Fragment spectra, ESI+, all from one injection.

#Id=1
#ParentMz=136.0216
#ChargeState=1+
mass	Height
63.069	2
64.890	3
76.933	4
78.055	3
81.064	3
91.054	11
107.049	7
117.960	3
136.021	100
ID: Tentative composition C7H6NS+. A better scan would help confirm this. Eluted at 1.7 min.

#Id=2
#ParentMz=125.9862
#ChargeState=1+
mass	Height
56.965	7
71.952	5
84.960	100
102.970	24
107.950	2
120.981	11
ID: Likely calcium adduct ion: CaC3H4NO2+. Eluted at 1.8 min.

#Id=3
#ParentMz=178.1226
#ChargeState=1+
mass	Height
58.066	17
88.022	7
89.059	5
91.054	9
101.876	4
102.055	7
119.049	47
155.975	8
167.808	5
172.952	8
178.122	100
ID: Composition C11H16NO+; not identified further. A better scan would help confirm this. Eluted at 1.8 min.
Possible structures for C11H16NO [M]+ (probability): (2-formylphenyl)methyl-trimethylazanium, C[N+](C)(C)Cc1ccccc1C=O (0.26); trimethyl(phenacyl)azanium, C[N+](C)(C)CC(=O)c1ccccc1 (0.15); trimethyl-(4-methylbenzoyl)azanium, Cc1ccc(C(=O)[N+](C)(C)C)cc1 (0.06); [(E)-2-(4-hydroxyphenyl)ethenyl]-trimethylazanium, C[N+](C)(C)C=Cc1ccc(O)cc1 (0.04); (3-formylphenyl)methyl-trimethylazanium, C[N+](C)(C)Cc1cccc(C=O)c1 (0.04); other (0.45)
Peak formulas, by exact mass: 58.066 = C3H8N+ loss of C8H8O; 91.054 = C7H7+ loss of C4H9NO; 119.049 = C8H7O+ loss of C3H9N; 178.122 = precursor

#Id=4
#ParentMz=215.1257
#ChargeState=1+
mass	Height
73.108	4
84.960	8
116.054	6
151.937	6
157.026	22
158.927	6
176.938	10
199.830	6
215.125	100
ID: Likely inorganic or metal-containing ion. A better scan would help confirm this. Eluted at 2.0 min.

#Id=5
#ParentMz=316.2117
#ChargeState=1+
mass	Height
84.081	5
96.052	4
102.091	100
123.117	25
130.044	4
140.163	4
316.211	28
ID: Likely formula C16H29NO5 ([M+H]+, ion C16H30NO5+). Class: Fatty Acyls. Eluted at 2.0 min.
Possible structures for C16H29NO5 [M+H]+ (probability): COC(=O)CCC(=O)OCCN1C(C)(C)CC(O)CC1(C)C (0.11); CC1(C)CC(OC(=O)CCCC(=O)O)CC(C)(C)N1CCO (in silico) (0.03); COC(=O)CCC(=O)OC1CC(C)(C)N(CCO)C(C)(C)C1 (in silico) (0.03); other (0.83)
Peak formulas, by exact mass: 84.081 = C5H10N+; 102.091 = C5H12NO+; 123.117 = C9H15+ loss of C7H15NO5; 316.211 = precursor

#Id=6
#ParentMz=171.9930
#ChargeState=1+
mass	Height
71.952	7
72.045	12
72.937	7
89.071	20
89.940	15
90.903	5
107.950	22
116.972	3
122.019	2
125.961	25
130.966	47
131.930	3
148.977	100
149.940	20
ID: Likely inorganic or metal-containing ion. Eluted at 2.0 min.

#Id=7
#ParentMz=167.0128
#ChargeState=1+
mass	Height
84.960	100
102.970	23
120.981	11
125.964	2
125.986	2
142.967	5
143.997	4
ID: Likely inorganic or metal-containing ion. Eluted at 2.1 min.

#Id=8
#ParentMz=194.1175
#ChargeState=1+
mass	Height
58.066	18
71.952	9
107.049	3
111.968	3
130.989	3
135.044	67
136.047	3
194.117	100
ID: [M]+ of C11H16NO2; a weak lead is (4-carboxyphenyl)methyl-trimethylazanium, C[N+](C)(C)Cc1ccc(C(=O)O)cc1 or something close to it. Eluted at 2.1 min.
Possible structures for C11H16NO2 [M]+ (probability): (4-carboxyphenyl)methyl-trimethylazanium, C[N+](C)(C)Cc1ccc(C(=O)O)cc1 (0.39); (3-carboxyphenyl)methyl-trimethylazanium, C[N+](C)(C)Cc1cccc(C(=O)O)c1 (0.06); other (0.55)
Peak formulas, by exact mass: 58.066 = C3H8N+ loss of C8H8O2; 107.049 = C7H7O+ loss of C4H9NO; 135.044 = C8H7O2+ loss of C3H9N; 194.117 = precursor

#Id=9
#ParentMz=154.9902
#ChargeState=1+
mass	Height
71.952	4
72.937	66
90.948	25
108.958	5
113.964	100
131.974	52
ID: Likely inorganic or metal-containing ion. Eluted at 2.1 min.

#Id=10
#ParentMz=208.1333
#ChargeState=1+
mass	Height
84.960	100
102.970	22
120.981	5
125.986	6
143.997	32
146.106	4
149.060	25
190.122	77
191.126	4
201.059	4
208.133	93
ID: Composition C12H18NO2+; not identified further. A better scan would help confirm this. Eluted at 2.2 min.

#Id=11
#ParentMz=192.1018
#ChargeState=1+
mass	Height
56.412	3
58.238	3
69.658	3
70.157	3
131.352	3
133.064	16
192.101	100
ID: Composition C11H14NO2+; not identified further. A better scan would help confirm this. Eluted at 2.2 min.
Peak formulas, by exact mass: 133.064 = C9H9O+ loss of C2H5NO; 192.101 = precursor

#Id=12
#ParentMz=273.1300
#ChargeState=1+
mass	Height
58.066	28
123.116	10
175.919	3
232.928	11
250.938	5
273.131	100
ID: Likely inorganic or metal-containing ion. A better scan would help confirm this. Eluted at 2.2 min.

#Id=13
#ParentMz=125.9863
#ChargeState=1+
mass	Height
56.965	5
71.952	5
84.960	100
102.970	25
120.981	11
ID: Likely calcium adduct ion: CaC3H4NO2+. Eluted at 2.3 min.

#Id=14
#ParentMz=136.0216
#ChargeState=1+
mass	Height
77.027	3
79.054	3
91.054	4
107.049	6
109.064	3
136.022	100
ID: Tentative composition C7H6NS+. Eluted at 2.3 min.

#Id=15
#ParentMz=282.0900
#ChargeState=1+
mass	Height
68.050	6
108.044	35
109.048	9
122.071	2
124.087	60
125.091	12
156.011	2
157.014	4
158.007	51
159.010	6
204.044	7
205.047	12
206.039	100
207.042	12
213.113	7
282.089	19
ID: By mass alone: 124.087 C6H10N3+, 108.044 C6H6NO+, 68.050 C4H6N+. Eluted at 2.4 min.

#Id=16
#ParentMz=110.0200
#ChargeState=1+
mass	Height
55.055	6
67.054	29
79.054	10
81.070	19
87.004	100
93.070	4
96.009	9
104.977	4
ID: Likely magnesium adduct ion: MgC2H4N3O+. A better scan would help confirm this. Eluted at 2.4 min.

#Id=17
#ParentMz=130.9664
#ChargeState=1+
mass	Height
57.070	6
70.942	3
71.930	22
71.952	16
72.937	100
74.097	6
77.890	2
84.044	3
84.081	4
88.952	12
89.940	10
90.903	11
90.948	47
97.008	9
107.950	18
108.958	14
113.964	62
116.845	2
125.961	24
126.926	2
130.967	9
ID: Likely inorganic or metal-containing ion. Eluted at 2.4 min.

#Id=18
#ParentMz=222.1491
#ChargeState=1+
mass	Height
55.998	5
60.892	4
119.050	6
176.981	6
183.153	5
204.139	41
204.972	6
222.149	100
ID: Tentative composition C13H20NO2+. Eluted at 2.5 min.
Peak formulas, by exact mass: 119.050 = C8H7O+ loss of C5H13NO; 204.139 = C13H18NO+ loss of H2O; 222.149 = precursor

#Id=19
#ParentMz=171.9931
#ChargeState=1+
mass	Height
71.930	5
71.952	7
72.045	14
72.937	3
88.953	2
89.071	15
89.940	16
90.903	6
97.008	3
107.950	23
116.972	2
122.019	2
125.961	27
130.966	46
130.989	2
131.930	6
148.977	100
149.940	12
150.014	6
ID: Likely inorganic or metal-containing ion. Eluted at 2.6 min.

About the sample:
Organism: Homo sapiens
Acquired on: Q Exactive
Preparation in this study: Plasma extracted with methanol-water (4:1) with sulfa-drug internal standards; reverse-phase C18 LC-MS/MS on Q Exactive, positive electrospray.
Time: Visit2
Method: C18 positive mode Q Exactive
Clinical group: sleep deprivation
Extract: methanol-water (4:1)
Sampling clock time: 17:20
Material: blood plasma
Title: ONR Primary - Human-Plasma
Tags: GNPS, metabolomics, sleep, humans
